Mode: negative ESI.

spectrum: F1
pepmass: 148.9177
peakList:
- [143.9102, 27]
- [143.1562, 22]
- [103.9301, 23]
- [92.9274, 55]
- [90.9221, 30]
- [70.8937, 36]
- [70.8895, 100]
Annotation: Likely inorganic or metal-containing ion. Retention 612 s. Energy setting: 21.5.

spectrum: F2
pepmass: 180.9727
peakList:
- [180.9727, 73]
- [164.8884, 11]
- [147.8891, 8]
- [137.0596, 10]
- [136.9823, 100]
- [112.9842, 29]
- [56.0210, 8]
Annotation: Likely inorganic or metal-containing ion. Retention 612 s. Energy setting: 21.5.

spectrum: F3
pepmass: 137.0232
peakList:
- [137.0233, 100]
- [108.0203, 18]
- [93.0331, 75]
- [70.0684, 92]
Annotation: Likely inorganic or metal-containing ion. This scan alone may not settle the call. Retention 613 s. Energy setting: 21.5.

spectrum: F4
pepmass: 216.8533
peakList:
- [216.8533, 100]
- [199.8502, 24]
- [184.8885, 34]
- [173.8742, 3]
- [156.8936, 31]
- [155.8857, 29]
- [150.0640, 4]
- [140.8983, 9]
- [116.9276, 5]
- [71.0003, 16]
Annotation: Likely inorganic or metal-containing ion. The spectrum may be mixed. Retention 613 s. Energy setting: 21.5.

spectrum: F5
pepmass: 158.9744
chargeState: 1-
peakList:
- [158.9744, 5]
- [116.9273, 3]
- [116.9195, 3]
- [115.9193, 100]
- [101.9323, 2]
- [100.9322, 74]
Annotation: Likely inorganic or metal-containing ion. Retention 614 s. Energy setting: 21.5.

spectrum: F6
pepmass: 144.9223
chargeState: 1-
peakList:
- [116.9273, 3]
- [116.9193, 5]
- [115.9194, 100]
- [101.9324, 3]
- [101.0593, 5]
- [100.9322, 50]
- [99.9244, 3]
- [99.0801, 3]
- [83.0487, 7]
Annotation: Likely inorganic or metal-containing ion. Retention 614 s. Energy setting: 21.5.

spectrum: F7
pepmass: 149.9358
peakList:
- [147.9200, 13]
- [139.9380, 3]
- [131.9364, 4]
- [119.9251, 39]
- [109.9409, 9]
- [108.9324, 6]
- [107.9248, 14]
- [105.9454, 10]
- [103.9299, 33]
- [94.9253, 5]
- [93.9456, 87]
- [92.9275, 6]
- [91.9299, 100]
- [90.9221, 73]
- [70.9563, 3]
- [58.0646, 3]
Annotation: Likely inorganic or metal-containing ion. Retention 614 s. Energy setting: 21.5.

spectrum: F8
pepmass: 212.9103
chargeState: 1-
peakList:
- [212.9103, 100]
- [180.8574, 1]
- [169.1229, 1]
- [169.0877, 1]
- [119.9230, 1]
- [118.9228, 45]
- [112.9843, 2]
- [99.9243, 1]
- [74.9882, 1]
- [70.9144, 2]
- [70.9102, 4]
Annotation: Likely inorganic or metal-containing ion. This scan alone may not settle the call. Retention 614 s. Energy setting: 21.5.

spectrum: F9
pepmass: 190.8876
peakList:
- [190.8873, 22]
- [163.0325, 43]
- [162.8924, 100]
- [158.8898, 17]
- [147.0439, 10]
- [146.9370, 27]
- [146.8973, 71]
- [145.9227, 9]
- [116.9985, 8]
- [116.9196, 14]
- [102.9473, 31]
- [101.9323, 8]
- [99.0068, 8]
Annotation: Likely inorganic or metal-containing ion. The spectrum may be mixed. Retention 615 s. Energy setting: 21.5.

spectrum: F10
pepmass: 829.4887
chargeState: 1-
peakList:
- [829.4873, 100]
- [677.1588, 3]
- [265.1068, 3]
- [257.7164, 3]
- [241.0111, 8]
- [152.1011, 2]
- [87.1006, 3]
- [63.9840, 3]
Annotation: Best ion formula, uncertain: C43H74O13P-. This scan alone may not settle the call. Retention 615 s. Energy setting: 21.5.

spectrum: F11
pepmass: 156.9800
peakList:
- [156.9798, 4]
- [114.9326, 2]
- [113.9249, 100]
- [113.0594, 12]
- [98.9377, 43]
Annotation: Likely inorganic or metal-containing ion. Retention 615 s. Energy setting: 21.5.

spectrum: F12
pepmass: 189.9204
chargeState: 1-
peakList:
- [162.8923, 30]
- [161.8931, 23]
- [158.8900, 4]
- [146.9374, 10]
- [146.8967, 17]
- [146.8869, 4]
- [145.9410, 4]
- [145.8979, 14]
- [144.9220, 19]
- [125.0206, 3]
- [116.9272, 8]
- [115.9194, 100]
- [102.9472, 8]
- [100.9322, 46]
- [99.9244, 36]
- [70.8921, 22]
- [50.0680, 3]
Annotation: Likely inorganic or metal-containing ion. Retention 615 s. Energy setting: 21.5.

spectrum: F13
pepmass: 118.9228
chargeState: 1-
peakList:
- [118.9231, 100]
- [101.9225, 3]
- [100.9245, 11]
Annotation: Likely inorganic or metal-containing ion. This scan alone may not settle the call. The spectrum may be mixed. Retention 615 s. Energy setting: 21.5.

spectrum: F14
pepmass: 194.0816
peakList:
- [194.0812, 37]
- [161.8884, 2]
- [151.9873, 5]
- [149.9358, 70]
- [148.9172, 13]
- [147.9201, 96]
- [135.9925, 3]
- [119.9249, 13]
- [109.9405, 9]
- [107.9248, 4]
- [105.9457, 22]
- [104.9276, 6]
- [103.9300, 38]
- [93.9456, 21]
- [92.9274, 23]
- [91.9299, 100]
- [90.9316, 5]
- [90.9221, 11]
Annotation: Likely inorganic or metal-containing ion. The spectrum may be mixed. Retention 616 s. Energy setting: 21.5.

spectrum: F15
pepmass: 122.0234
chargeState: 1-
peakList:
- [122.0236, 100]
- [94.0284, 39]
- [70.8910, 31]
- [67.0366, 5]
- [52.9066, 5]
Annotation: Likely inorganic or metal-containing ion. This scan alone may not settle the call. Retention 616 s. Energy setting: 21.5.

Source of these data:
Organism: Solanum lycopersicum
Acquired on: Thermo Q Exactive Plus Orbitrap
Strain: Moneymaker
Material: roots
Treatment: hypoxia (48 h waterlogging)
Extract: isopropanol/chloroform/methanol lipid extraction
Method: C30 reversed phase, negative mode
This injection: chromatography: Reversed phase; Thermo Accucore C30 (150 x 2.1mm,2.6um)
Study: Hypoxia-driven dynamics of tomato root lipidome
